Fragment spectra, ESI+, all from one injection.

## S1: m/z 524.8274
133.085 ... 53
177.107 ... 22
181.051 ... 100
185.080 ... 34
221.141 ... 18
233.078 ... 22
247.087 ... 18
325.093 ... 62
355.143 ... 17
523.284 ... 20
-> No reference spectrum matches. Formula: undetermined. RT 4.1 min.

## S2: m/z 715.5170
117.033 ... 4
137.060 ... 11 = C8H9O2+
145.027 ... 21 = C9H5O2+
149.057 ... 6
177.054 ... 100 = C10H9O3+
177.092 ... 5
178.054 ... 9
203.106 ... 10 = C13H15O2+
247.065 ... 4
312.091 ... 4
-> Best ion formula, uncertain: C36H75O13+. Another ion of the same compound would help confirm this. Estimated probability 0.70. RT 6.1 min.

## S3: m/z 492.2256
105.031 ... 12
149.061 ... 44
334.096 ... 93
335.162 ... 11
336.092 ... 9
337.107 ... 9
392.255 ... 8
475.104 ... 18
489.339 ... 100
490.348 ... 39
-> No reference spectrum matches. Formula: undetermined. RT 6.5 min.

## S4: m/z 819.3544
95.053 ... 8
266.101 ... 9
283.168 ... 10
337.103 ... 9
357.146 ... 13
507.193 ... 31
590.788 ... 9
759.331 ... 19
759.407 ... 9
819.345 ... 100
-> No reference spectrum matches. Formula: undetermined. Neutral losses: C2H4O2 to 759.331. RT 6.6 min.

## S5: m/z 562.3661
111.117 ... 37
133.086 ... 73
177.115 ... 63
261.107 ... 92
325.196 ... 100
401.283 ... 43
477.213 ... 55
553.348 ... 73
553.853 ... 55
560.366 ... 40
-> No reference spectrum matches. Formula: undetermined. By mass alone: 111.117 C8H15+. RT 8.2 min.

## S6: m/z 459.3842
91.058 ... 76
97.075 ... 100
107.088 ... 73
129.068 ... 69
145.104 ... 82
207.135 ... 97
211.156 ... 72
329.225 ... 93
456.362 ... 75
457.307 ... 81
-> Best ion formula, uncertain: C30H51O3+. A better scan would help confirm this. RT 9.3 min.

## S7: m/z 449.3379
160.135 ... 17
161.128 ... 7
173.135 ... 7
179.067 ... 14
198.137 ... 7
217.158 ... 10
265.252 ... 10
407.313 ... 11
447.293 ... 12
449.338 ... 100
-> Composition C29H46NaO2+; not identified further. Another ion of the same compound would help confirm this. RT 10.2 min.

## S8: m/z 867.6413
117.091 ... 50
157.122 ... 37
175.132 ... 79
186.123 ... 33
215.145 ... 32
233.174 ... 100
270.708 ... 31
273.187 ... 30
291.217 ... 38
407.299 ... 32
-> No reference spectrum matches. Formula: undetermined. By mass alone: 157.122 C9H17O2+, 117.091 C6H13O2+. RT 10.5 min.

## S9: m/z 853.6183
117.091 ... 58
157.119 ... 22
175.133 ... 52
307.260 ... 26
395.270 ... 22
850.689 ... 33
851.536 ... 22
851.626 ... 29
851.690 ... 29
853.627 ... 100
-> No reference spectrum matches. Formula: undetermined. By mass alone: 117.091 C6H13O2+. RT 10.6 min.

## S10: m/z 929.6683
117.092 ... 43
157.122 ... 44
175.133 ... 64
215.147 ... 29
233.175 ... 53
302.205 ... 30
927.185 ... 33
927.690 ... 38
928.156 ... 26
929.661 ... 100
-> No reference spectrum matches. Formula: undetermined. By mass alone: 157.122 C9H17O2+. RT 11.0 min.

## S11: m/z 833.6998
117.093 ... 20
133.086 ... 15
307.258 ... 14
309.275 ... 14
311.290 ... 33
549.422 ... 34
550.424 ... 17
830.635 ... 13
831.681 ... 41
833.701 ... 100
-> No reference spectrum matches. Formula: undetermined. By mass alone: 133.086 C6H13O3+. Possible markers: 133.086 (polyethylene glycol unit). RT 12.7 min.

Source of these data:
Species: Homo sapiens
Acquired on: maXis
Study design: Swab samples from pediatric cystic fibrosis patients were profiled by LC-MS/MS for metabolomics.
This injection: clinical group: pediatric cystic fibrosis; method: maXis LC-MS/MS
Title: Pediatric CF samples
Tags: Cystic fibrosis, pediatric
